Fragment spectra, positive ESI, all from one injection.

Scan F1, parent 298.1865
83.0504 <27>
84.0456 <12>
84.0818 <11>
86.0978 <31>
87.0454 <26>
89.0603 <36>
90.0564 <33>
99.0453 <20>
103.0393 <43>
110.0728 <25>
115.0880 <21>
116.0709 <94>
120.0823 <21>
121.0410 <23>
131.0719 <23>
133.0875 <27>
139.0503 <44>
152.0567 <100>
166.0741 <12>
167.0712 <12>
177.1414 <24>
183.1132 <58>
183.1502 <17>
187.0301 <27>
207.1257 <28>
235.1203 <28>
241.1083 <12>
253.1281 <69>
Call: The ion is C12H28NO7+. A better scan would help confirm this. tR 46 s.

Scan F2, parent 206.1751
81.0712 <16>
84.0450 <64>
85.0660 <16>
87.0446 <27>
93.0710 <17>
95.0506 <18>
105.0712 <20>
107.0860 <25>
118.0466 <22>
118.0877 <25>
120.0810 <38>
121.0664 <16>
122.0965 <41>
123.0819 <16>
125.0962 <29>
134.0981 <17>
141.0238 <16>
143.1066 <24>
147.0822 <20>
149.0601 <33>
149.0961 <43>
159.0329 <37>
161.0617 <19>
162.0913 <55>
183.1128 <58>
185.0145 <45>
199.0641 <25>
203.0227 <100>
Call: Ion formula probably C10H24NO3+. A better scan would help confirm this. Much of the strong signal is not assigned to this ion. tR 54 s.

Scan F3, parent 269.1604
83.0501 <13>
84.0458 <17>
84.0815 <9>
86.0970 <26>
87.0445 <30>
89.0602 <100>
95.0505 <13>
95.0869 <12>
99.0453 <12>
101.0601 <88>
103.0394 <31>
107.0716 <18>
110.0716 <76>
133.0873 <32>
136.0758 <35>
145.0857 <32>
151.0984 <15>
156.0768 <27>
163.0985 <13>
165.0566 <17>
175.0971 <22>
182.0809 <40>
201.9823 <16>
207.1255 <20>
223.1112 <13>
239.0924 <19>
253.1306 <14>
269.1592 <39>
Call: Tentative formulas, best first: C12H21N4O3+ (score 0.60, explains 72%). If right, neutral C12H20N4O3, [M+H]+. If C12H21N4O3+: peaks explained: 253.1306 C11H17N4O3+, 182.0809 C9H12NO3+, 175.0971 C9H11N4+, 163.0985 C8H11N4+, 156.0768 C6H10N3O2+, 151.0984 C7H11N4+, 145.0857 C7H13O3+, 136.0758 C8H10NO+, 110.0716 C5H8N3+, 103.0394 C4H7O3+, 101.0601 C5H9O2+, 87.0445 C4H7O2+, 86.0970 C5H12N+, 84.0815 C5H10N+, 83.0501 C5H7O+. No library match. tR 42 s.

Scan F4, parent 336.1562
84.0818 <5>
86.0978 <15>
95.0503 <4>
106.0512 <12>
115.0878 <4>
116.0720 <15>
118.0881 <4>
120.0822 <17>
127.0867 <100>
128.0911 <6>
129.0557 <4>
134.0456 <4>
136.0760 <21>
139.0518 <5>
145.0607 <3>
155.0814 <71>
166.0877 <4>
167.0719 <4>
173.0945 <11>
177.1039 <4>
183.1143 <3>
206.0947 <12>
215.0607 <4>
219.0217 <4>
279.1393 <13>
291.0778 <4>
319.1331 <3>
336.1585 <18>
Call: Low-mass fragments fit 155.0814 C7H11N2O2+, 136.0760 C8H10NO+, 127.0867 C6H11N2O+. No formula scored well. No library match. tR 46 s.

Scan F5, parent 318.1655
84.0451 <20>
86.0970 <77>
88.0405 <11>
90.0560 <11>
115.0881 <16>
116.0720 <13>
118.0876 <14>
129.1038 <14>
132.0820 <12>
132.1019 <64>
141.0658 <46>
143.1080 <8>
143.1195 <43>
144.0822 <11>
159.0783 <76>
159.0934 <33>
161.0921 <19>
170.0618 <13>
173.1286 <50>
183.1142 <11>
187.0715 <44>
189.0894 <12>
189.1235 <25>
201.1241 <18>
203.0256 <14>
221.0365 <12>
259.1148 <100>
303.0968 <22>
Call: Ion C13H24N3O6+, likely [M+H]+ of C13H23N3O6; structure open. Estimated probability 0.93. tR 55 s.
Fragment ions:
84.0451 C4H6NO+
86.0970 C5H12N+
132.1019 C6H14NO2+
141.0658 C6H9N2O2+
159.0783 C9H9N3+•
161.0921 C6H13N2O3+
173.1286 C8H17N2O2+
187.0715 C7H11N2O4+
189.0894 C10H11N3O+•
189.1235 C8H17N2O3+
201.1241 C9H17N2O3+

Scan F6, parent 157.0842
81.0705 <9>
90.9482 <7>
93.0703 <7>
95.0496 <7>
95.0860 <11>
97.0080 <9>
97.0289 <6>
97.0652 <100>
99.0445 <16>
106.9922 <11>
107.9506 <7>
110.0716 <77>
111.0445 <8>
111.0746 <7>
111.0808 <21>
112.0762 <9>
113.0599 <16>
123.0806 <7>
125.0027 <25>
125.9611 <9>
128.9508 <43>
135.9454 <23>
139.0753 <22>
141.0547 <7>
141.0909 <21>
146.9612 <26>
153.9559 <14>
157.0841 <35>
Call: Ion formula probably C6H14NaO3+. The call may need more than this one scan. tR 50 s.

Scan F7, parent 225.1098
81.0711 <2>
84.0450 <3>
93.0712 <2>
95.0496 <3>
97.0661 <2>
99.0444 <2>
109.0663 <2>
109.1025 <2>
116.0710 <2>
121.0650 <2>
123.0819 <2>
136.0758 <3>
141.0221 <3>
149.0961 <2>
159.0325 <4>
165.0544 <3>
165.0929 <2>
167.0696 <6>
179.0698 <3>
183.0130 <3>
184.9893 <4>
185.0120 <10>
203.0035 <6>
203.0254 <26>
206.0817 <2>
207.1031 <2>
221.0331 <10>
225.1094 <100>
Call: Ion formula probably C10H18NaO4+. A better scan would help confirm this. tR 51 s.

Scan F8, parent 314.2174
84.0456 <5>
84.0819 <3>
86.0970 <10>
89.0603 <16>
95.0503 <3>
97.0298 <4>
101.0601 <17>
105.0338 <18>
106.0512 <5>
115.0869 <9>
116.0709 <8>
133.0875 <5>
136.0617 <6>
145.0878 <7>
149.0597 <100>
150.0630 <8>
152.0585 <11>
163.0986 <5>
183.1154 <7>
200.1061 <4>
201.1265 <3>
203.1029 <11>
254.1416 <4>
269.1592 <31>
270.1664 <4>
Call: Ion formula probably C13H32NO7+. Estimated probability 0.70. tR 42 s.
Fragment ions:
89.0603 C4H9O2+
101.0601 C5H9O2+
105.0338 C7H5O+
149.0597 C9H9O2+
269.1592 C11H25O7+ (C2H7N lost)

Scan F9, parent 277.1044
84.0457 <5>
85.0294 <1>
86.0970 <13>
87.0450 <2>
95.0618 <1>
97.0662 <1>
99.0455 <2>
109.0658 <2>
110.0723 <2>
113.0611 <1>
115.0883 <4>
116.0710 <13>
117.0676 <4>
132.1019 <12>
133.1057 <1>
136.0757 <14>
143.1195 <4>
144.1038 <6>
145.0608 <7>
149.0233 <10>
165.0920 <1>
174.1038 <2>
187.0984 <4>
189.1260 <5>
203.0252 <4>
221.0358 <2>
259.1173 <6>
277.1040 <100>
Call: Low-mass fragments fit 145.0608 C5H9N2O3+, 136.0757 C8H10NO+, 132.1019 C6H14NO2+, 116.0710 C5H10NO2+, 86.0970 C5H12N+. No formula scored well. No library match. tR 52 s.

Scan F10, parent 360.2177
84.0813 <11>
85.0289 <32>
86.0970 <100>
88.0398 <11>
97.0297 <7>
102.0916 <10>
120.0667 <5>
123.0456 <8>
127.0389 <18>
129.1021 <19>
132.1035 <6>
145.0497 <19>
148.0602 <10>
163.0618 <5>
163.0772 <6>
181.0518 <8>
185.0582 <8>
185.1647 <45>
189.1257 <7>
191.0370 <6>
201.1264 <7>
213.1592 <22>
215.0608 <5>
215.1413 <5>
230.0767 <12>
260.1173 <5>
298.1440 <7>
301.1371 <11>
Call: Low-mass fragments fit 145.0497 C6H9O4+, 129.1021 C6H13N2O+, 127.0389 C6H7O3+, 102.0916 C5H12NO+, 88.0398 C3H6NO2+, 86.0970 C5H12N+, 85.0289 C4H5O2+, 84.0813 C5H10N+. No formula scored well. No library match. tR 44 s.

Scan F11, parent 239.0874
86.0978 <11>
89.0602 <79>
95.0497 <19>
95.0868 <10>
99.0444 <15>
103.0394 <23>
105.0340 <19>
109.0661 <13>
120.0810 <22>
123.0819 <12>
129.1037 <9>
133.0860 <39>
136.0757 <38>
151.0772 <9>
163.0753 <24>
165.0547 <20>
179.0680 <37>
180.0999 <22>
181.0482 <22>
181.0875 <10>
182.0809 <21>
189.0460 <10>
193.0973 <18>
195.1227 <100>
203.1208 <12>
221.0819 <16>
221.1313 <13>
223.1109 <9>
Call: Low-mass fragments fit 133.0860 C6H13O3+, 103.0394 C4H7O3+, 99.0444 C5H7O2+, 89.0602 C4H9O2+. No formula scored well. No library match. tR 44 s.

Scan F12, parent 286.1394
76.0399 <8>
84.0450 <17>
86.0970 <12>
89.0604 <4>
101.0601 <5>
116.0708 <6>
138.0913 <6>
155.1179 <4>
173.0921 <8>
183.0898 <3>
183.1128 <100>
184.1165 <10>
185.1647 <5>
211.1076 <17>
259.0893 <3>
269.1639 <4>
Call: Ion C12H20N3O5+, likely [M+H]+ of C12H19N3O5; structure open. Estimated probability 0.74. tR 45 s.
Ranked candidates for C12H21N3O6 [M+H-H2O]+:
Glu-Val-Gly, CC(C)C(NC(=O)C(N)CCC(=O)O)C(=O)NCC(=O)O 10%
something else 90%
Fragment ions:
76.0399 C2H6NO2+
84.0450 C4H6NO+
86.0970 C5H12N+
89.0604 C4H9O2+
101.0601 C5H9O2+
116.0708 C5H10NO2+
138.0913 C8H12NO+
155.1179 C8H15N2O+
173.0921 C7H13N2O3+
183.1128 C9H15N2O2+
211.1076 C10H15N2O3+ (C2H5NO2 lost)

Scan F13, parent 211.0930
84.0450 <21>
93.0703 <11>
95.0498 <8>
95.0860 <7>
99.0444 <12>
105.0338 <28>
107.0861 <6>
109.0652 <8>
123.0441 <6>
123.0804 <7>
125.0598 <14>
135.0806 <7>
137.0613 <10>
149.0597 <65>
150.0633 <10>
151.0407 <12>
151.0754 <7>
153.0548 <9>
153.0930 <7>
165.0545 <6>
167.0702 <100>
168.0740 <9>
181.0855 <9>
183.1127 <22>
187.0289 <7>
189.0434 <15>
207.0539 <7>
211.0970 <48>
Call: Low-mass fragments fit 99.0444 C5H7O2+, 95.0860 C7H11+. No formula scored well. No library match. tR 50 s.

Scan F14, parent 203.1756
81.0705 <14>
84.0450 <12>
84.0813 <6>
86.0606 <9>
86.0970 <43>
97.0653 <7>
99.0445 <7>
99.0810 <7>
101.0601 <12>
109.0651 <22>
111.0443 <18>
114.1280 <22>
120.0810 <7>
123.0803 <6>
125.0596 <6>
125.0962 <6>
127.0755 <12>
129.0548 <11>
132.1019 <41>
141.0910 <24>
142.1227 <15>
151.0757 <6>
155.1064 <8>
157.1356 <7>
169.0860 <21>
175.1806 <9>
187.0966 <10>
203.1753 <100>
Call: Ion formula probably C10H23N2O2+. Estimated probability 0.65. tR 47 s.
Fragment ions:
81.0705 C6H9+
84.0450 C4H6NO+
84.0813 C5H10N+
86.0606 C4H8NO+
86.0970 C5H12N+
97.0653 C6H9O+
99.0445 C5H7O2+
99.0810 C6H11O+
101.0601 C5H9O2+
109.0651 C7H9O+ (C3H14N2O lost)
111.0443 C6H7O2+ (C4H16N2 lost)
114.1280 C7H16N+ (C3H7NO2 lost)
125.0962 C8H13O+ (C2H10N2O lost)
132.1019 C6H14NO2+ (C4H9N lost)
142.1227 C8H16NO+ (C2H7NO lost)
175.1806 C9H23N2O+ (CO lost)
203.1753 C10H23N2O2+ (precursor)

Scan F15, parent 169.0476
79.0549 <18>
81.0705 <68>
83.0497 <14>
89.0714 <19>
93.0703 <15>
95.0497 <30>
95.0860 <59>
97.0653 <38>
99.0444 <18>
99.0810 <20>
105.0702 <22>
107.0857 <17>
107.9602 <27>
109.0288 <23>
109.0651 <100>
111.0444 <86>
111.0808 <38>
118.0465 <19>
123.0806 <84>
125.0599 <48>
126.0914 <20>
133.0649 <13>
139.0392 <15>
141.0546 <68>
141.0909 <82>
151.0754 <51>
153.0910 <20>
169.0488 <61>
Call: Low-mass fragments fit 141.0546 C7H9O3+, 99.0444 C5H7O2+, 97.0653 C6H9O+, 89.0714 C3H9N2O+, 83.0497 C5H7O+. No formula scored well. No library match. tR 53 s.

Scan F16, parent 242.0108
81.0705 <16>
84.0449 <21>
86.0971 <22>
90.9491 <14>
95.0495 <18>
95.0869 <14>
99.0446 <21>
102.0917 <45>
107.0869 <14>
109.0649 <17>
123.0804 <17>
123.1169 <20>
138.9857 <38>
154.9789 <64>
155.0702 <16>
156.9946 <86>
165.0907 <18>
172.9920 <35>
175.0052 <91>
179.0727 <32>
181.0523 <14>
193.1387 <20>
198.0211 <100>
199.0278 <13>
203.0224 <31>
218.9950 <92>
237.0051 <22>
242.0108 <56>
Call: Probably not a sample metabolite as such: iron adduct ion, FeC8H12NO4+. Estimated probability 0.91. tR 53 s.

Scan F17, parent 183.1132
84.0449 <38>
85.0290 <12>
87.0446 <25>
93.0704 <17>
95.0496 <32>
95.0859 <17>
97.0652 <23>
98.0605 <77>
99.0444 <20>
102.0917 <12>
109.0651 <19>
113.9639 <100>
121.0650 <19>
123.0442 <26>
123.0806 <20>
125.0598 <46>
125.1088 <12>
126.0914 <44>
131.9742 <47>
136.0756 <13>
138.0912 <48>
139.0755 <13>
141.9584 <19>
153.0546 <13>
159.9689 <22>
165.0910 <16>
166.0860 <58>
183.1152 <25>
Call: Mass differences fit NH3 to 166.0860, CH3NO to 138.0912. Low-mass fragments fit 138.0912 C8H12NO+, 136.0756 C8H10NO+, 126.0914 C7H12NO+, 125.0598 C7H9O2+, 123.0442 C7H7O2+, 121.0650 C8H9O+, 109.0651 C7H9O+, 102.0917 C5H12NO+, 99.0444 C5H7O2+, 98.0605 C5H8NO+, 97.0652 C6H9O+, 95.0859 C7H11+, 95.0496 C6H7O+, 93.0704 C7H9+, 87.0446 C4H7O2+, 85.0290 C4H5O2+, 84.0449 C4H6NO+. No formula scored well. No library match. tR 49 s.

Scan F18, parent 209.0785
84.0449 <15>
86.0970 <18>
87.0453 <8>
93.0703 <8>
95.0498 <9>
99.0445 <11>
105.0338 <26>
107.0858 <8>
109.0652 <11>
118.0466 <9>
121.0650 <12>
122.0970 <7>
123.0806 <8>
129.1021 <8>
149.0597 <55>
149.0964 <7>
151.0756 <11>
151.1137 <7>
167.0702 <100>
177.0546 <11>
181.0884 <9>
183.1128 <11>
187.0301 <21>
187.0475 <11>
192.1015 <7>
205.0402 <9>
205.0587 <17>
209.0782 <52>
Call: Low-mass fragments fit 129.1021 C6H13N2O+, 109.0652 C7H9O+, 107.0858 C8H11+, 99.0445 C5H7O2+, 95.0498 C6H7O+, 93.0703 C7H9+, 84.0449 C4H6NO+. No formula scored well. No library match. tR 53 s.

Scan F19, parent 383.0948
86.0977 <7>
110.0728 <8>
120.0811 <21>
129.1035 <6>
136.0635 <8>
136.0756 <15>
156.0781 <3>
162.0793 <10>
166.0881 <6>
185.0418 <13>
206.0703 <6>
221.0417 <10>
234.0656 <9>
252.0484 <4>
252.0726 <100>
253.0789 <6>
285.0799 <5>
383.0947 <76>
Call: Mass differences fit C6H10O5 to 221.0417. Low-mass fragments fit 136.0756 C8H10NO+, 120.0811 C8H10N+. No formula scored well. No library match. tR 48 s.

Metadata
Listed for the study as a whole: Homo sapiens, environmental samples
MS platform: Orbitrap (Q-Exactive)
Preparation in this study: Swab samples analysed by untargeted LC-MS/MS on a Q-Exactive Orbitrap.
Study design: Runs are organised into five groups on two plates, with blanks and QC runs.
This injection: material: swab
Accession: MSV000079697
